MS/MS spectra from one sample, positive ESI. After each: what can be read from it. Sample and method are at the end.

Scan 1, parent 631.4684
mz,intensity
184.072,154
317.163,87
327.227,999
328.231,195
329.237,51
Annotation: Best ion formula, uncertain: C40H64NaO4+. Retention 407 s.
Peak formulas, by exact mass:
327.227 C20H32NaO2+

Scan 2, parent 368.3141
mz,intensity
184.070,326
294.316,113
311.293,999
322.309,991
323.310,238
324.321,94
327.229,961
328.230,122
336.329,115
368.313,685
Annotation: Precursor loses CH2O2 to 322.309, C2H2O3 to 294.316. No formula scored well. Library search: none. Retention 408 s.

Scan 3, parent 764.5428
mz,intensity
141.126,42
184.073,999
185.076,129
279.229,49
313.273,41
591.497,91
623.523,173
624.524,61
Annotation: Best ion formula, uncertain: C40H79NO10P+. Likely class: Glycerophospholipids. Retention 496 s.
Peak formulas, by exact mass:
141.126 C9H17O+
279.229 C18H31O2+
313.273 C19H37O3+
591.497 C37H67O5+
623.523 C38H71O6+

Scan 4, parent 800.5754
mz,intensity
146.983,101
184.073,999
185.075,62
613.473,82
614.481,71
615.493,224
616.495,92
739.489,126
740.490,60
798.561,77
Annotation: Likely the lipid PC 36:3;O (C44H82NO9P, [M+H]+). Retention 490 s.
Peak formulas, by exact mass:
146.983 C4H4O4P+
613.473 C32H70O8P+
615.493 C39H67O5+

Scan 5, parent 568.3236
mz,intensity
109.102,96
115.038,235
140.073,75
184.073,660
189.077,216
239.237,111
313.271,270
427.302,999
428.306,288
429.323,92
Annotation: Best ion formula, uncertain: C26H51NO10P+. Likely class: Glycerophospholipids. Retention 363 s.
Peak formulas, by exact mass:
109.102 C8H13+
115.038 C5H7O3+
189.077 C8H13O5+
239.237 C16H31O+
313.271 C19H37O3+
427.302 C24H43O6+
429.323 C24H45O6+

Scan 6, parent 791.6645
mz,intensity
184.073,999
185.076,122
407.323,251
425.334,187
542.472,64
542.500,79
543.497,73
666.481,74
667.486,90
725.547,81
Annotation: A weak lead: PC O-36:1, C44H88NO7P, [M+NH4]+. Retention 559 s.

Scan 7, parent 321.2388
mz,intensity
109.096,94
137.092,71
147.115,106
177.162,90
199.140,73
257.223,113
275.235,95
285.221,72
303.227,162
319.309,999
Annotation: Best ion formula, uncertain: C20H33O3+. A better scan would help confirm this. Much of the strong signal is not assigned to this ion. Retention 377 s.

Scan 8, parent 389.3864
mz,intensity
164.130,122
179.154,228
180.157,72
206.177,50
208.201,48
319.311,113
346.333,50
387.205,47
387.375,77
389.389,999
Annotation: Ranked ion formulas (unconfirmed): C26H49N2+ (57% of fragment height). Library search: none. Retention 607 s.

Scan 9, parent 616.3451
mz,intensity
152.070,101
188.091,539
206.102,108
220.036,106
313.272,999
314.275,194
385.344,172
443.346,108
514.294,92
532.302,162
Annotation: Ion C27H55NO12P+, likely [M+H]+ of C27H54NO12P; structure open. Likely class: Glycerophospholipids. Retention 344 s.
Peak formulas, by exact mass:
152.070 C8H10NO2+
188.091 C8H14NO4+
206.102 C8H16NO5+
220.036 C7H11NO5P+
313.272 C19H37O3+
532.302 C26H47NO8P+
Ranked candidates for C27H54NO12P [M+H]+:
CCCCCCCCCCCCCCCC(=O)OCC(O)COP(=O)(O)OCCNCC1(O)OCC(O)C(O)C1O: 0.41
CCCCCCCCCCCCCCCC(=O)OC(CO)COP(=O)(O)OCCNCC1(O)OCC(O)C(O)C1O: 0.13
something else: 0.46

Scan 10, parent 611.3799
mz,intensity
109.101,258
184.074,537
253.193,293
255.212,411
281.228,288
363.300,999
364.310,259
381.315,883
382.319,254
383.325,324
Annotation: By mass alone: 109.101 C8H13+. No formula scored well. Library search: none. Retention 311 s.

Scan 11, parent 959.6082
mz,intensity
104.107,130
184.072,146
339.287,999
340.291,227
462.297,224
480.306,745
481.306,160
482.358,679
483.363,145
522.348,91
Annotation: A weak lead: LPE 18:1, C23H46NO7P, [2M+H]+. Another ion of the same compound would help confirm this. Retention 362 s.
Peak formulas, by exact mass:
104.107 C5H14NO+
339.287 C21H39O3+

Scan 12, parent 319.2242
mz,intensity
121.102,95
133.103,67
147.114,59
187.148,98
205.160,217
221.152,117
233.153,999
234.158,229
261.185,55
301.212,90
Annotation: Ion C20H31O3+, likely [M+H]+ of C20H30O3; structure open. Retention 336 s.
Peak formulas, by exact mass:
121.102 C9H13+
187.148 C14H19+
221.152 C14H21O2+
233.153 C15H21O2+
261.185 C17H25O2+
301.212 C20H29O2+

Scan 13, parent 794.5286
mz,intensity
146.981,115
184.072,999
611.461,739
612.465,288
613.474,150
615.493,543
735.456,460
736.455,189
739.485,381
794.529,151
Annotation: Best ion formula, uncertain: C42H78NNaO9P+. Another ion of the same compound would help confirm this. Retention 498 s.
Peak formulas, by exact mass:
146.981 C2H5NaO4P+
735.456 C39H69NaO9P+
736.455 C38H68NNaO9P+
794.529 precursor

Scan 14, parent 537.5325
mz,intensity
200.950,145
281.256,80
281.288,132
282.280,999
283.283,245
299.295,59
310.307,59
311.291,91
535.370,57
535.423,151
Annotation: [M+H]+ of C34H68N2O2; a weak lead is N-[2-(hexadecanoylamino)ethyl]hexadecanamide, CCCCCCCCCCCCCCCC(=O)NCCNC(=O)CCCCCCCCCCCCCCC or something close to it. Likely class: Fatty Acyls. Retention 591 s.
Peak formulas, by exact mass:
281.256 C17H33N2O+
282.280 C18H36NO+
299.295 C19H39O2+
310.307 C20H40NO+
311.291 C20H39O2+
Ranked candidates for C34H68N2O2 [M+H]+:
N-[2-(hexadecanoylamino)ethyl]hexadecanamide, CCCCCCCCCCCCCCCC(=O)NCCNC(=O)CCCCCCCCCCCCCCC: 0.62
2-hexyl-N-[2-(2-hexyldecanoylamino)ethyl]decanamide, CCCCCCCCC(CCCCCC)C(=O)NCCNC(=O)C(CCCCCC)CCCCCCCC: 0.03
something else: 0.35

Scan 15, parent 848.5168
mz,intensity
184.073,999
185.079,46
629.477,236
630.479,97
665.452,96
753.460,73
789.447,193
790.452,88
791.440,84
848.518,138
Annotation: Ion formula C48H76NNaO8P+; adduct and structure open. Likely class: Glycerophospholipids. A better scan would help confirm this. Retention 464 s.
Peak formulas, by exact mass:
789.447 C45H67NaO8P+
848.518 precursor

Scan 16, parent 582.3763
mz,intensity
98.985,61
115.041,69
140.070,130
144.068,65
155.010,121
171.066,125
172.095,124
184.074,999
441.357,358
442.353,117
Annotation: Best ion formula, uncertain: C28H57NO9P+. A better scan would help confirm this. Retention 403 s.
Peak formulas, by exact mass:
98.985 H4O4P+
140.070 C7H10NO2+
155.010 C3H8O5P+
171.066 C8H11O4+
172.095 C8H14NO3+
441.357 C26H49O5+
442.353 C25H48NO5+

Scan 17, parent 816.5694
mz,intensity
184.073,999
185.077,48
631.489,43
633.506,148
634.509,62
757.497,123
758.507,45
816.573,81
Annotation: Best ion formula, uncertain: C42H84NNaO10P+. Another ion of the same compound would help confirm this. Retention 465 s.
Peak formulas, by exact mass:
757.497 C39H75NaO10P+
816.573 precursor

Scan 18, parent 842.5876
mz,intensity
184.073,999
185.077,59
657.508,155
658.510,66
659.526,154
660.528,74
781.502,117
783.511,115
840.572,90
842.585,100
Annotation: Likely the lipid PC 38:4;O2 (C46H84NO10P, [M+H]+). Retention 481 s.
Peak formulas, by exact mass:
783.511 C43H76O10P+
842.585 precursor

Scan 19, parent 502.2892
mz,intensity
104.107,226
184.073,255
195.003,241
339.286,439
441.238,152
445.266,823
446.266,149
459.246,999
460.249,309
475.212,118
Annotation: Ion C23H46NNaO7P+, likely [M+Na]+ of C23H46NO7P; structure open. Likely class: Glycerophospholipids. Retention 362 s.
Peak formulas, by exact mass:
104.107 C5H14NO+
441.238 C21H39NaO6P+
459.246 C21H41NaO7P+

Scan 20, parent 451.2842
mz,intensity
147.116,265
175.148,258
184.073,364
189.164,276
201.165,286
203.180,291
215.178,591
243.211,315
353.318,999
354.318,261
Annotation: No formula scored well. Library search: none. Retention 341 s.

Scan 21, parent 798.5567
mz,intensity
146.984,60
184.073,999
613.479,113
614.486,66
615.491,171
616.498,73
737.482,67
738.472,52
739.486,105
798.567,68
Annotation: Best ion formula, uncertain: C44H81NO9P+. A better scan would help confirm this. Retention 544 s.
Peak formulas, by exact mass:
146.984 C4H4O4P+
739.486 C41H72O9P+
798.567 precursor

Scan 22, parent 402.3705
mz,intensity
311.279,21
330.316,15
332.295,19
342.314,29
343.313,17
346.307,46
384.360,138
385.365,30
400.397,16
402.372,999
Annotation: Precursor loses H2O to 384.360, C4H8 to 346.307. Ranked ion formulas (unconfirmed): C27H48NO+ (49% of fragment height). If right, neutral C27H47NO, [M+H]+. Under C27H48NO+: main product ions: 384.360 C27H46N+, 346.307 C23H40NO+, 342.314 C24H40N+, 332.295 C22H38NO+, 330.316 C23H40N+. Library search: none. Retention 583 s.

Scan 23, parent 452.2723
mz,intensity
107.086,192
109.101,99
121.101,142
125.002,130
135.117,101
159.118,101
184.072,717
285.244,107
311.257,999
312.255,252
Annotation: Best ion formula, uncertain: C21H43NO7P+. Retention 328 s.
Peak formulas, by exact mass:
107.086 C8H11+
109.101 C8H13+
121.101 C9H13+
135.117 C10H15+
285.244 C17H33O3+
311.257 C19H35O3+
312.255 C18H34NO3+

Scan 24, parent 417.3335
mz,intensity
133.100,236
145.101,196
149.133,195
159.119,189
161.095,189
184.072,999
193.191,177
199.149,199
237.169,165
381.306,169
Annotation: By mass alone: 149.133 C11H17+. No formula scored well. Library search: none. Retention 449 s.

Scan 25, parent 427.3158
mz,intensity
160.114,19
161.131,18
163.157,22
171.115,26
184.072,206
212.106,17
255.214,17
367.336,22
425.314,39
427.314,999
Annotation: By mass alone: 163.157 C6H19N4O+. No formula scored well. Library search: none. Retention 470 s.

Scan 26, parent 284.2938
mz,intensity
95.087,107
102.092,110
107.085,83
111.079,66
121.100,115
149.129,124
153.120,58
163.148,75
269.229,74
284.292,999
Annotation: Best ion formula, uncertain: C18H38NO+. A better scan would help confirm this. Retention 462 s.

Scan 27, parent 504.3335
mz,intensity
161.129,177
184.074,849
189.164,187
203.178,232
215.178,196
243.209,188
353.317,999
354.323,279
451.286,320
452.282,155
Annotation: No formula scored well. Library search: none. Retention 343 s.

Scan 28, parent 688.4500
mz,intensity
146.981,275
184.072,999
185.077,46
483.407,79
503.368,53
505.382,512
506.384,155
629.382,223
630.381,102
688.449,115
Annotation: A weak lead: PS O-30:3, C36H66NO9P, [M+H]+. A better scan would help confirm this. Retention 415 s.
Peak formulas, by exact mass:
503.368 C31H51O5+
505.382 C31H54O3P+
629.382 C33H58O9P+
630.381 C32H57NO9P+
688.449 precursor

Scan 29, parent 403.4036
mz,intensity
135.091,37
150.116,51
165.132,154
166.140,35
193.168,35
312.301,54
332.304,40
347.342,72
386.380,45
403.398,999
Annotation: Precursor loses NH3 to 386.380, C4H8 to 347.342. No formula scored well. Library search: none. Retention 628 s.

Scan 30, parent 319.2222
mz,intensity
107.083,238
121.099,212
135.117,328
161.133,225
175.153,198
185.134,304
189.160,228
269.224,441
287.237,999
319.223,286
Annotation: Best ion formula, uncertain: C18H32NaO3+. Another ion of the same compound would help confirm this. Retention 390 s.
Peak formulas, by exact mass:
135.117 C10H15+
161.133 C12H17+
319.223 precursor

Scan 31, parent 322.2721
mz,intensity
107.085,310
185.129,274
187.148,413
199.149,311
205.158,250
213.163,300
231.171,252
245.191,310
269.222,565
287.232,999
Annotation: Ion formula C20H36NO2+; adduct and structure open. Retention 392 s.

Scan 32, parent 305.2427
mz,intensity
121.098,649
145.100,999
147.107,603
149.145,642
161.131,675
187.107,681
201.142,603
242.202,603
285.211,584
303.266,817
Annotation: Ion formula C18H34NaO2+; adduct and structure open. Another ion of the same compound would help confirm this. Retention 459 s.

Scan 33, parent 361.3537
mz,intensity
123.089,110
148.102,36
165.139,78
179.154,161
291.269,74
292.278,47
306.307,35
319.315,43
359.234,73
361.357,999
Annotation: Best ion formula, uncertain: C24H45N2+. A better scan would help confirm this. Retention 571 s.

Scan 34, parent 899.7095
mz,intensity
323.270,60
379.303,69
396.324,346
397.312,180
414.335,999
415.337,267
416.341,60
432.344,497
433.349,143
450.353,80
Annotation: Best ion formula, uncertain: C54H95N2O8+. Retention 315 s.
Peak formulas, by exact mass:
379.303 C20H43O6+
396.324 C27H42NO+
397.312 C27H41O2+
414.335 C27H44NO2+
432.344 C27H46NO3+

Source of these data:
Source given for the study: animalia
Instrument: maXis
Preparation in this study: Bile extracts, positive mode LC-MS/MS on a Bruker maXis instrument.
Method: positive mode LC-MS/MS, maXis
Material: bile
Study: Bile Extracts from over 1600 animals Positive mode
